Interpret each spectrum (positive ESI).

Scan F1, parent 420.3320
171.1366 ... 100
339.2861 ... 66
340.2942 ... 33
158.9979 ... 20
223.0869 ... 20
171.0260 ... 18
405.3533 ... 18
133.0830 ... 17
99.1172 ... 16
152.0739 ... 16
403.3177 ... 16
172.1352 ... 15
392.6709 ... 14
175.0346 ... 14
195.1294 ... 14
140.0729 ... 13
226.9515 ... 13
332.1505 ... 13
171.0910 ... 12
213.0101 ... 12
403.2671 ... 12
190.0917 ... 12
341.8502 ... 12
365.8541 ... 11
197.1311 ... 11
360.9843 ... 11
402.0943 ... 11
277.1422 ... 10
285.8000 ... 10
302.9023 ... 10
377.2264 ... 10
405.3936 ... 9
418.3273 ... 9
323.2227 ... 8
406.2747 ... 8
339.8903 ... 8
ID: Tentative composition C22H46NO6+. Much of the strong signal is not assigned to this ion. Retention 7.7 min.

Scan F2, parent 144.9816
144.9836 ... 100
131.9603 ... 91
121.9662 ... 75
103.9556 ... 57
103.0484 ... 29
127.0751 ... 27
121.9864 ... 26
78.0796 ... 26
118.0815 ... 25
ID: Reads as iron adduct ion (FeC3H7NO2+). Estimated probability 0.95. Retention 7.7 min.

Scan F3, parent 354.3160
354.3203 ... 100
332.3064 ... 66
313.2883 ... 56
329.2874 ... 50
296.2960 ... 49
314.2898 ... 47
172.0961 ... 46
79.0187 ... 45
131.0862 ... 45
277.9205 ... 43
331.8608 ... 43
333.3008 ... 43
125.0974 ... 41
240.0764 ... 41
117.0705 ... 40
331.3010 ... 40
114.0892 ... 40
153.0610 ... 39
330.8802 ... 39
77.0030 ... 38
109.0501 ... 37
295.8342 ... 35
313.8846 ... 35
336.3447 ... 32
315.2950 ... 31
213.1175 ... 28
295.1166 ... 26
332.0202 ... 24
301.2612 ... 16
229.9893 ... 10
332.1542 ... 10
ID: Fragments with one fitting formula: 131.0862 C10H11+, 125.0974 C8H13O+, 117.0705 C9H9+, 79.0187 C5H3O+. Retention 7.8 min.

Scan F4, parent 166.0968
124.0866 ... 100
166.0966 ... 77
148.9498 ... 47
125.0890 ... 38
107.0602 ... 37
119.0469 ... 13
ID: C8H12N3O+; most likely C8H11N3O as [M+H]+. No structure assigned. This scan alone may not settle the call. Estimated probability 0.71. Retention 7.8 min.
Assigned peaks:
- 107.0602 C6H7N2+
- 124.0866 C6H10N3+
- 166.0966 C8H12N3O+ (precursor)

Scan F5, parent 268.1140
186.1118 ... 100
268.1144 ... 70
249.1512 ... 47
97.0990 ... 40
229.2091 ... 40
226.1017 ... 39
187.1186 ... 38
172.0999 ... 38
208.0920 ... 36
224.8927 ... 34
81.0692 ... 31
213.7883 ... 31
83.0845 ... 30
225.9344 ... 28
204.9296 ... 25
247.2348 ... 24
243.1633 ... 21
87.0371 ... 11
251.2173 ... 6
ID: Neutral losses: C2H2O to 226.1017, C2H4O2 to 208.0920. Fragments with one fitting formula: 83.0845 C6H11+. Retention 7.8 min.

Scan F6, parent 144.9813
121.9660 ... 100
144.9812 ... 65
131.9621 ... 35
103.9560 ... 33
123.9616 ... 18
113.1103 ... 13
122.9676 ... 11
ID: Likely inorganic or metal-containing ion. Estimated probability 0.80. Retention 7.8 min.

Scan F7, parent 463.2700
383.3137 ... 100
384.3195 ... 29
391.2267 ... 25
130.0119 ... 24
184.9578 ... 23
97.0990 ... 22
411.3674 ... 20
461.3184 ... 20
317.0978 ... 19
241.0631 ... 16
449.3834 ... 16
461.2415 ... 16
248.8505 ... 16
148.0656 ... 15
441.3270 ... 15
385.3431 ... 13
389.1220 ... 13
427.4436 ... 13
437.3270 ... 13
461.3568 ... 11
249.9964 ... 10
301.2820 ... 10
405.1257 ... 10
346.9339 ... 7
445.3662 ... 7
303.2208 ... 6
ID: Tentative composition C21H44NaO7S+. Much of the strong signal is not assigned to this ion. Retention 7.9 min.

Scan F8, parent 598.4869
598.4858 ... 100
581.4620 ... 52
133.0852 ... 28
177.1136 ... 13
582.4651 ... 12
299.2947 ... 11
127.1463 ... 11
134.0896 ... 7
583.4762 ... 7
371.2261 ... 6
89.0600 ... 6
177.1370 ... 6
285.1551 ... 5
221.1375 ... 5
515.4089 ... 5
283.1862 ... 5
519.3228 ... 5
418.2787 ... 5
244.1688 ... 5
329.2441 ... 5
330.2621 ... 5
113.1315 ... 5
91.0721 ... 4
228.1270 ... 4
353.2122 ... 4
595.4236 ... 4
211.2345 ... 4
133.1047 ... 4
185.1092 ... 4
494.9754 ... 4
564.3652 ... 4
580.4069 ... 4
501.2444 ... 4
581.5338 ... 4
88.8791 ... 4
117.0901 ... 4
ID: Tentative composition C31H68NO9+. This scan alone may not settle the call. Estimated probability 0.79. Retention 7.9 min.
Assigned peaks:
- 113.1315 C8H17+
- 117.0901 C6H13O2+
- 244.1688 C16H22NO+
- 285.1551 C11H25O8+
- 299.2947 C19H39O2+
- 371.2261 C16H35O9+
- 581.4620 C31H65O9+
- 598.4858 C31H68NO9+ (precursor)

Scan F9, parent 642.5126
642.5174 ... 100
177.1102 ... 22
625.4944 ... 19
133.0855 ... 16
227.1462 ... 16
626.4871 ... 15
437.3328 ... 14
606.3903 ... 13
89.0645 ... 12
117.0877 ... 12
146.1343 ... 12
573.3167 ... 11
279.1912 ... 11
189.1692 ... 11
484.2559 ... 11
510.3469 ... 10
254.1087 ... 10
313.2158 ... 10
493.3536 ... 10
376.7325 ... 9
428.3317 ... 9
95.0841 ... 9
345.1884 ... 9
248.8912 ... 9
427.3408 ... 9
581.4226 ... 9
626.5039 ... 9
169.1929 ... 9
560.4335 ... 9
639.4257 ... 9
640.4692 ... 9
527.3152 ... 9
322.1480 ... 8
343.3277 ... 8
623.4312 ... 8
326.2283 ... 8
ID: Tentative composition C33H72NO10+. This scan alone may not settle the call. Retention 7.9 min.

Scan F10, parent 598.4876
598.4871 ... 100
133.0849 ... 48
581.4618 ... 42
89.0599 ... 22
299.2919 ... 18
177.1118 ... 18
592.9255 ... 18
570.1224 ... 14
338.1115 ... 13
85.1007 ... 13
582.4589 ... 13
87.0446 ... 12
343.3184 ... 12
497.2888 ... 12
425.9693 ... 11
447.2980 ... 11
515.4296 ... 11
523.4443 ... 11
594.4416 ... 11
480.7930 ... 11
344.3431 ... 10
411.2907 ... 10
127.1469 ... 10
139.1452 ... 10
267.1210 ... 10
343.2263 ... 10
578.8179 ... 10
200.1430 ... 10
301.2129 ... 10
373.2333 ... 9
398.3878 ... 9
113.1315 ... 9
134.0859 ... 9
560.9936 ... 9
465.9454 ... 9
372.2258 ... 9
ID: Tentative composition C31H68NO9+. Retention 7.9 min.

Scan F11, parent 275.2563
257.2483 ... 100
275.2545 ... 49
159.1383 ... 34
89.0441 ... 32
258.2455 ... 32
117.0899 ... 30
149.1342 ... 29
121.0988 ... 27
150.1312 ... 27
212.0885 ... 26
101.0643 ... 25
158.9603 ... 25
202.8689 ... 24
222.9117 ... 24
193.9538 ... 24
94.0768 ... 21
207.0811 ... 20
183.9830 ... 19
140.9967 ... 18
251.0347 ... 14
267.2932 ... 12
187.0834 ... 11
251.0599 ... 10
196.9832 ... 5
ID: Tentative composition C16H35O3+. This scan alone may not settle the call. Much of the strong signal is not assigned to this ion. Retention 7.9 min.

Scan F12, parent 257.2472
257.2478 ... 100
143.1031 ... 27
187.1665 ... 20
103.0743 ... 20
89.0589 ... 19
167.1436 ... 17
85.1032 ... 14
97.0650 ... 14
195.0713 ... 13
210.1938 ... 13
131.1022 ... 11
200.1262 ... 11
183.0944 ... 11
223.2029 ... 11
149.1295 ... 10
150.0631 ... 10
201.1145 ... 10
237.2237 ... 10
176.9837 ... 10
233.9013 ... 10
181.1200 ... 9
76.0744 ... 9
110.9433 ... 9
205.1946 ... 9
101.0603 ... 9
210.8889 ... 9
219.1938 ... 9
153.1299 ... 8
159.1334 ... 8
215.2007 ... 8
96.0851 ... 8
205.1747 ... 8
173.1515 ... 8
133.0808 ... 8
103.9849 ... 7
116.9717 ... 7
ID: Tentative composition C16H33O2+. Retention 7.9 min.

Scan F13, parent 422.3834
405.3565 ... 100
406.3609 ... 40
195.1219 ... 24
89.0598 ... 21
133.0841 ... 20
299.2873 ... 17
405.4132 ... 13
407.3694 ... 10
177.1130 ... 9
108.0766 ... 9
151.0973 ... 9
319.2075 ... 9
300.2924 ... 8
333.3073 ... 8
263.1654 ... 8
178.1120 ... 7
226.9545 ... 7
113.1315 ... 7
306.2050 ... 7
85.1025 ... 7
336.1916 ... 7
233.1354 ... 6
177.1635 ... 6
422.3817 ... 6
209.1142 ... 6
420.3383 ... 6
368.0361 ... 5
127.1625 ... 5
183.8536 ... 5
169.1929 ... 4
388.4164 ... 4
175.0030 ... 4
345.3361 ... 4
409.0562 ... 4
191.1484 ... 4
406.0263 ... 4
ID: Tentative composition C23H52NO5+. Estimated probability 0.57. Retention 8.0 min.
Assigned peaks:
- 85.1025 C6H13+
- 113.1315 C8H17+
- 151.0973 C6H15O4+
- 177.1635 C13H21+
- 195.1219 C8H19O5+
- 345.3361 C21H45O3+
- 405.3565 C23H49O5+
- 422.3817 C23H52NO5+ (precursor)
Ranked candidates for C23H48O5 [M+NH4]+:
- 2-[2-[2-(2-pentadecoxyethoxy)ethoxy]ethoxy]ethanol, CCCCCCCCCCCCCCCOCCOCCOCCOCCO (38%)
- not listed (62%)

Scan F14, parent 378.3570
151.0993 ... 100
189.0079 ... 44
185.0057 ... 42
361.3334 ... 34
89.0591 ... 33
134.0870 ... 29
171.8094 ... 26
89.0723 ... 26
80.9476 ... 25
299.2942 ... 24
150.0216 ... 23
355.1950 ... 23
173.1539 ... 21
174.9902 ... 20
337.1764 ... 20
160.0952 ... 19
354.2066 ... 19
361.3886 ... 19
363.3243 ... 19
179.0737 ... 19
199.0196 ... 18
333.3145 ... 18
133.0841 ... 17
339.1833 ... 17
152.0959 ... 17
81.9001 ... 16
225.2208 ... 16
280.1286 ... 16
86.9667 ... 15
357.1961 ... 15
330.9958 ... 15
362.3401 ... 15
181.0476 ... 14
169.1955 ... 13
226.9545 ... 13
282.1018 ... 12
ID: Tentative composition C21H48NO4+. This scan alone may not settle the call. Much of the strong signal is not assigned to this ion. Retention 8.0 min.

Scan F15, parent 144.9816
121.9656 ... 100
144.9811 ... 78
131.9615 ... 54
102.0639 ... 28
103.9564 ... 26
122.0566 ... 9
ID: Reads as iron adduct ion (FeC3H7NO2+). Estimated probability 0.95. Retention 8.0 min.

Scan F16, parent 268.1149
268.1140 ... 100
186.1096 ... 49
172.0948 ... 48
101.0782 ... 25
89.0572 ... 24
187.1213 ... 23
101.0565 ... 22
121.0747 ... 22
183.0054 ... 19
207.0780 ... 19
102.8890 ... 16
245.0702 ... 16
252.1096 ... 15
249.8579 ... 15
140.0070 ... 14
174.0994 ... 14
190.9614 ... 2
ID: The ion is C11H19NNaO5+. This scan alone may not settle the call. Retention 8.0 min.

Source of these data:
Species: Homo sapiens
Mass spectrometer: maXis
Time: week 0
Clinical group: healthy
Treatment: personal products before study
Material: skin swab, Foot
Method: C18 positive ESI, maXis Q-TOF
Title: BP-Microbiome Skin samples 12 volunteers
